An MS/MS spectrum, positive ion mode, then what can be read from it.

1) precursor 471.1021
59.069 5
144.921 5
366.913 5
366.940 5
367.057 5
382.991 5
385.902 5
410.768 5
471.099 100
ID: Likely inorganic or metal-containing ion. Confidence 0.65. RT 5.3 min.

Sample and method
Source: Homo sapiens
Preparation in this study: Plasma lipid extraction; UPLC (ACQUITY H-Class) coupled to TripleTOF 5600 mass spectrometer.
Material: plasma
Data set: Comparable plasma lipid changes in patients with high-grade cervical intraepithelial neoplasia and patients with cervical cancer
Accession: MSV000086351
